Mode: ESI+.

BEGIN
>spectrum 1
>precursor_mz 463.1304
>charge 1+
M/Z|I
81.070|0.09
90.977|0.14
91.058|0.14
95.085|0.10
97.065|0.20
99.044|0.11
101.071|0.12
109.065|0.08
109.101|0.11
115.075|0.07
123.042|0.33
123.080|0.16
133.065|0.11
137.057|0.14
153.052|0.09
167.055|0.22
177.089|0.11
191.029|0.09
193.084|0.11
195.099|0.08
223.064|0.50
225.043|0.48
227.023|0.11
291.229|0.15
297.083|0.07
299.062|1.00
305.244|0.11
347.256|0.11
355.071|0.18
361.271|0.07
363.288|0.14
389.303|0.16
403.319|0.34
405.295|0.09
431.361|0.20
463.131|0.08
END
Ion formula probably C23H22F3N2O3S+. (p = 0.75). Eluted at 10.9 min.

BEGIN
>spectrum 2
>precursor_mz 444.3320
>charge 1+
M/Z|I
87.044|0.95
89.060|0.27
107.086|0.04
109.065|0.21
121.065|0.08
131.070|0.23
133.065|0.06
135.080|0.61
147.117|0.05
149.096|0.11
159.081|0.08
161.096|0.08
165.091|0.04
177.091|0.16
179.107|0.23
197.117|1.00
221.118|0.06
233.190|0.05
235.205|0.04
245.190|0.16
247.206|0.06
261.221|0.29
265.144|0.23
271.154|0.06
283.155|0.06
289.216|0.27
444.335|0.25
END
[M+NH4]+ of C24H42O6; a weak lead is CC(C)(C)CC(C)(C)c1ccc(OCCOCCOCCOCCOCCO)cc1 or something close to it. (p = 0.50). Eluted at 10.9 min.
Possible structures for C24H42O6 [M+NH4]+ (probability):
  CC(C)(C)CC(C)(C)c1ccc(OCCOCCOCCOCCOCCO)cc1 0.27
  CCCCCCCCc1ccc(OCCOCCOCCOCCOCCO)cc1 0.03
  other 0.70

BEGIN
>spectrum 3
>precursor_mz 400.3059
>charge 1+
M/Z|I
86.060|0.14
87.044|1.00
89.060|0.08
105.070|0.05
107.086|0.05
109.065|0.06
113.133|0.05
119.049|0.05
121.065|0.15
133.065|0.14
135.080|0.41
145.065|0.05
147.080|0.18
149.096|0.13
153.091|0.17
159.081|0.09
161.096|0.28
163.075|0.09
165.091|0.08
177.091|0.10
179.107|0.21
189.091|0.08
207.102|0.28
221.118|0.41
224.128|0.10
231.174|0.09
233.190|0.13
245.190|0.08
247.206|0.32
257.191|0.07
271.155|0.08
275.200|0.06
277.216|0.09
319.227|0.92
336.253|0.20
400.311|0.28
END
Ion formula probably C22H42NO5+. This scan alone may not settle the call. (p = 0.73). Eluted at 10.9 min.

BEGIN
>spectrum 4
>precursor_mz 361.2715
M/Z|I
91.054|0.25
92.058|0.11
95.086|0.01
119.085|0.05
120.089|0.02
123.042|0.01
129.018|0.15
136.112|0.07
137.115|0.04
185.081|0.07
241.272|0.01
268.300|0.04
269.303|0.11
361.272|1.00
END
Ion formula C21H38NaO3+; adduct and structure open. Another ion of the same compound would help confirm this. Eluted at 10.8 min.

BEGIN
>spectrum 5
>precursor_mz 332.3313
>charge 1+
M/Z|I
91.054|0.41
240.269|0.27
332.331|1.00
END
Main product ions: 240.269 C16H34N+, 91.054 C7H7+. Benzyl-dimethyl-tetradecylammonium, CCCCCCCCCCCCCC[N+](C)(C)Cc1ccccc1 or a close isomer (C23H42N, [M]+). Class: Benzene and substituted derivatives. (p = 0.97). Eluted at 10.8 min.
Possible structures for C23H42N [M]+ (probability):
  Benzyl-dimethyl-tetradecylammonium, CCCCCCCCCCCCCC[N+](C)(C)Cc1ccccc1 0.97
  other 0.03

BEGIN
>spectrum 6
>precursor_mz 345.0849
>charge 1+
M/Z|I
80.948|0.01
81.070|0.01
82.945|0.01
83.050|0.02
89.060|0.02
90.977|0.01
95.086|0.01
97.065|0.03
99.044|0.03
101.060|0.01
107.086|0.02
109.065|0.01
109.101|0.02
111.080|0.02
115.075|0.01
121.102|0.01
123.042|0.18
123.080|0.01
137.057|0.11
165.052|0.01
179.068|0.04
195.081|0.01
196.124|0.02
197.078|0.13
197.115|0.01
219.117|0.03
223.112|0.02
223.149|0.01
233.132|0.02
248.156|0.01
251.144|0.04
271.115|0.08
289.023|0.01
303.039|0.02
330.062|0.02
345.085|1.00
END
Neutral losses: C3H6 to 303.039. By mass alone: 107.086 C8H11+, 99.044 C5H7O2+, 97.065 C6H9O+, 89.060 C4H9O2+, 83.050 C5H7O+. Eluted at 10.8 min.

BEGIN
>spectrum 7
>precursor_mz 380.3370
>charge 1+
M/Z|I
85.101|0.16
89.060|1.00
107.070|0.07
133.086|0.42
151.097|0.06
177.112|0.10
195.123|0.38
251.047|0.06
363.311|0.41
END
Neutral losses: NH3 to 363.311. Assigned ions: 363.311 C20H43O5+, 195.123 C8H19O5+. [M+NH4]+ of C20H42O5; probably 3,6,9,12-Tetraoxatetracosan-1-ol, CCCCCCCCCCCCOCCOCCOCCOCCO or a near isomer. Class: Organooxygen compounds. (p = 0.83). Eluted at 10.9 min.
Possible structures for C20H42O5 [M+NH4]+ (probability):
  3,6,9,12-Tetraoxatetracosan-1-ol, CCCCCCCCCCCCOCCOCCOCCOCCO 0.83
  2-[2-[2-[2-(3-methylundecoxy)ethoxy]ethoxy]ethoxy]ethanol, CCCCCCCCC(C)CCOCCOCCOCCOCCO 0.06
  other 0.11

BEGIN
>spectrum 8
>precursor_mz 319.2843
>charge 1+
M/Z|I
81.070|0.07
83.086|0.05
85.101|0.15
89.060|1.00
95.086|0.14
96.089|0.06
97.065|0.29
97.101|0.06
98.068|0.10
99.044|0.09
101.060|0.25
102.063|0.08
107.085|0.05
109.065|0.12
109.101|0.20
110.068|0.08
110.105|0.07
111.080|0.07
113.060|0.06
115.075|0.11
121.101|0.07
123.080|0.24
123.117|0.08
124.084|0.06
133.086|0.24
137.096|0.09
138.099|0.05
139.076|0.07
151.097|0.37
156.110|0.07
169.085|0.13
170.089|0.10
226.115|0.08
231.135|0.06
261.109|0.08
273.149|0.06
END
Ion formula probably C18H39O4+. (p = 0.59). Eluted at 10.9 min.
Possible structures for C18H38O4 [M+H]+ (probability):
  Triethylene Glycol Monododecyl Ether, CCCCCCCCCCCCOCCOCCOCCO 0.11
  other 0.89

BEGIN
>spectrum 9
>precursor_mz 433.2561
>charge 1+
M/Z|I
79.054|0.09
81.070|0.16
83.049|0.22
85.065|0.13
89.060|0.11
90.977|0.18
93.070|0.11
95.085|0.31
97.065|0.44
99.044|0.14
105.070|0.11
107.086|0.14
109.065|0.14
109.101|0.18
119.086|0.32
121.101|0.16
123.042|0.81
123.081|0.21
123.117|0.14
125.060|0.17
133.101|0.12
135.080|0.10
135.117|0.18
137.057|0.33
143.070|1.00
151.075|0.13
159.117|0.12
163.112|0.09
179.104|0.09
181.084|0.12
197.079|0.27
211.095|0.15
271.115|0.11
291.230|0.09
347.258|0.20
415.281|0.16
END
Likely formula C23H38O6 ([M+Na]+, ion C23H38NaO6+). Another ion of the same compound would help confirm this. (p = 0.88). Eluted at 10.8 min.

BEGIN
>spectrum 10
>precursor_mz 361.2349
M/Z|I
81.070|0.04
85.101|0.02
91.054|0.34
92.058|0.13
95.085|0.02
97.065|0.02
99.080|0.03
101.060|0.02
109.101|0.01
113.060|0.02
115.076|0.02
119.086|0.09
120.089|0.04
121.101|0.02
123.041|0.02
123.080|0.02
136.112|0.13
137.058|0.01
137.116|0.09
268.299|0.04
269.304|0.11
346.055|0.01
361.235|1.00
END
Ion formula probably C20H34NaO4+. Another ion of the same compound would help confirm this. Eluted at 11.0 min.

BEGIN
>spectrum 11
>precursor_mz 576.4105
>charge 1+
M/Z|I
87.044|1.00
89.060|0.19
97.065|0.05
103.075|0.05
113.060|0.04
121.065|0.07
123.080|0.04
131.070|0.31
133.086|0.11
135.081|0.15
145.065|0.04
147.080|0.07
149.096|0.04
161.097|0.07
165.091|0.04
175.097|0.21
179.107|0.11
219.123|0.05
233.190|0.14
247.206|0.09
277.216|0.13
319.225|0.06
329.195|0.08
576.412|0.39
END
Assigned ions: 131.070 C6H11O3+, 87.044 C4H7O2+. [M+NH4]+ of C30H54O9; a weak lead is CCCCCCCCc1ccc(OCCOCCOCCOCCOCCOCCOCCOCCO)cc1 or something close to it. (p = 0.51). Eluted at 10.8 min.
Possible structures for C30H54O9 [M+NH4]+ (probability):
  CCCCCCCCc1ccc(OCCOCCOCCOCCOCCOCCOCCOCCO)cc1 0.14
  CCCCCCCCc1ccccc1OCCOCCOCCOCCOCCOCCOCCOCCO 0.07
  Anapoe-X-114, CC(C)(C)CC(C)(C)c1ccc(OCCOCCOCCOCCOCCOCCOCCOCCO)cc1 0.03
  other 0.76

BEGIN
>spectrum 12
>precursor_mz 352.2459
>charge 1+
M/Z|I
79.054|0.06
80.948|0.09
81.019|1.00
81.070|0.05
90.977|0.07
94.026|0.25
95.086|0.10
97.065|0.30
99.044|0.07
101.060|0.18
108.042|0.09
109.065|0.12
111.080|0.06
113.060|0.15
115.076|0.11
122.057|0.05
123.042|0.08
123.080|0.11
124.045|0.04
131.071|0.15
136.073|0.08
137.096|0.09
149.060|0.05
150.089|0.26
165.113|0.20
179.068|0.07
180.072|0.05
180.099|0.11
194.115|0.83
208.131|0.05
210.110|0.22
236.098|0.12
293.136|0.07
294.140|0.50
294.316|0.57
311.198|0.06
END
Ion formula probably C18H35NNaO4+. (p = 0.67). Eluted at 10.7 min.

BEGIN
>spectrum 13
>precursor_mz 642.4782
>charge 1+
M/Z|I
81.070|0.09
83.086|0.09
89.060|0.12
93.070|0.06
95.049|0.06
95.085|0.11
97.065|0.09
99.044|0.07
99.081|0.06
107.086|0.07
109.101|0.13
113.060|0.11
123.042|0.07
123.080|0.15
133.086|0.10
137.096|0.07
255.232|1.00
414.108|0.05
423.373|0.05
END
Likely formula C32H64O11 ([M+NH4]+, ion C32H68NO11+). (p = 0.85). Eluted at 11.0 min.
Possible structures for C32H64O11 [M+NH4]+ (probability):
  CCCCCCCCCCCCCC(=O)OCCOCCOCCOCCOCCOCCOCCOCCOCCO 0.46
  other 0.54

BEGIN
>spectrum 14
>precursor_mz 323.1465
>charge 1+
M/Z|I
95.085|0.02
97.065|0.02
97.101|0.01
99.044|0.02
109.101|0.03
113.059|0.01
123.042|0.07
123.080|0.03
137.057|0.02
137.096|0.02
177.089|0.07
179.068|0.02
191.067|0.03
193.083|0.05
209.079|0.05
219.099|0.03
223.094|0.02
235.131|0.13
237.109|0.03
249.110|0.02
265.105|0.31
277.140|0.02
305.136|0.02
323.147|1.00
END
Neutral losses: C6H10O4 to 177.089. Likely formula C15H24O6 ([M+Na]+, ion C15H24NaO6+). (p = 0.88). Eluted at 11.0 min.

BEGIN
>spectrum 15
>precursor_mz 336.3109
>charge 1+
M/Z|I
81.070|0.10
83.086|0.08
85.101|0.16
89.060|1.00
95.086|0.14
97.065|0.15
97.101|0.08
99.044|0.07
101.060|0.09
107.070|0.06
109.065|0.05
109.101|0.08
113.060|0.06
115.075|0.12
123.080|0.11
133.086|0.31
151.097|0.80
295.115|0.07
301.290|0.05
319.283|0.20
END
[M+NH4]+ of C18H38O4; probably Triethylene Glycol Monododecyl Ether, CCCCCCCCCCCCOCCOCCOCCO or a near isomer. This scan alone may not settle the call. (p = 0.73). Eluted at 10.9 min.
Possible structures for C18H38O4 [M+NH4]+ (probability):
  Triethylene Glycol Monododecyl Ether, CCCCCCCCCCCCOCCOCCOCCO 0.73
  2-[2-[2-(3-methylundecoxy)ethoxy]ethoxy]ethanol, CCCCCCCCC(C)CCOCCOCCOCCO 0.03
  other 0.24

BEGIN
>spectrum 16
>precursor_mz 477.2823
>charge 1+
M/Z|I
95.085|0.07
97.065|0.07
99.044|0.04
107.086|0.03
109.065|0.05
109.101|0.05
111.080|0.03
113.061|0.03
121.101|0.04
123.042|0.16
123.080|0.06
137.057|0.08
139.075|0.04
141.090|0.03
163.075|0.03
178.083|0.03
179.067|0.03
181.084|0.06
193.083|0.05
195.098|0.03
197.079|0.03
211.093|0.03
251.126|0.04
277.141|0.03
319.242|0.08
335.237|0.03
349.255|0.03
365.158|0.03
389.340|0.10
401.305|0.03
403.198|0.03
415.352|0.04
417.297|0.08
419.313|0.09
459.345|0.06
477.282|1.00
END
Ion formula probably C25H42NaO7+. (p = 0.58). Eluted at 10.8 min.

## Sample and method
Source given for the study: environmental samples
MS platform: Q Exactive
Study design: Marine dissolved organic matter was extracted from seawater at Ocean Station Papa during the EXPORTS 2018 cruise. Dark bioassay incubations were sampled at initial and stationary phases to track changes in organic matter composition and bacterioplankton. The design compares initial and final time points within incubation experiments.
Time: initial
Setting: dark incubation experiment
Extract: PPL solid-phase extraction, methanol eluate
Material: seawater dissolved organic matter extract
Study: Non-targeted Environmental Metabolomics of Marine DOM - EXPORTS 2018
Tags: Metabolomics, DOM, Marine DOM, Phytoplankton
